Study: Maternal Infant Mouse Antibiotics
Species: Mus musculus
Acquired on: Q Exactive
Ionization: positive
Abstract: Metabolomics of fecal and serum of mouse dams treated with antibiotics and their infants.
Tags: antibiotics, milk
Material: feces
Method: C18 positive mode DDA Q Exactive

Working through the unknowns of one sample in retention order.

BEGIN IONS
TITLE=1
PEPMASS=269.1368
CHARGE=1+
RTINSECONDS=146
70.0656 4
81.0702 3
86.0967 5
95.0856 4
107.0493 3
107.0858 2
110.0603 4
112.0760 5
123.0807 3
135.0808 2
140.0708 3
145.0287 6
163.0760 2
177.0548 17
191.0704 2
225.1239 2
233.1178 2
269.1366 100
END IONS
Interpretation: Low-mass fragments fit 135.0808 C9H11O+, 123.0807 C8H11O+, 112.0760 C6H10NO+, 110.0603 C6H8NO+, 107.0858 C8H11+, 107.0493 C7H7O+, 95.0856 C7H11+, 86.0967 C5H12N+, 81.0702 C6H9+, 70.0656 C4H8N+.

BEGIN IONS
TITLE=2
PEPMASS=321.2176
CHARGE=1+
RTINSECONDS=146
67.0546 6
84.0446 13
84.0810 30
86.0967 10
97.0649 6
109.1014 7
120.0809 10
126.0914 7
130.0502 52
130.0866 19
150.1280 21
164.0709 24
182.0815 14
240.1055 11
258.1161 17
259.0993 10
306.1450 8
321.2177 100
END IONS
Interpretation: Low-mass fragments fit 150.1280 C10H16N+, 130.0866 C6H12NO2+, 130.0502 C5H8NO3+, 126.0914 C7H12NO+, 120.0809 C8H10N+, 109.1014 C8H13+, 97.0649 C6H9O+, 86.0967 C5H12N+, 84.0810 C5H10N+, 84.0446 C4H6NO+, 67.0546 C5H7+. Tentative formulas, best first: C18H29N2O3+, score 0.39.

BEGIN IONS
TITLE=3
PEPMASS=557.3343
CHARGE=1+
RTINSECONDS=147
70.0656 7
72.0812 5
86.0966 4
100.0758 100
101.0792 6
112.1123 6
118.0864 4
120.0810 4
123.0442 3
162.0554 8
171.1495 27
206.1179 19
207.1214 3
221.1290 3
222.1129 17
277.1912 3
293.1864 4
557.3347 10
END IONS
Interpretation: Ion formula probably C30H45N4O6+. Class: Phenols.
Peak formulas, by exact mass: 70.0656 = C4H8N+; 72.0812 = C4H10N+; 100.0758 = C5H10NO+; 112.1123 = C7H14N+; 118.0864 = C5H12NO2+; 120.0810 = C8H10N+; 162.0554 = C9H8NO2+; 171.1495 = C9H19N2O+; 206.1179 = C12H16NO2+; 222.1129 = C12H16NO3+; 293.1864 = C16H25N2O3+; 557.3347 = C30H45N4O6+ (precursor)
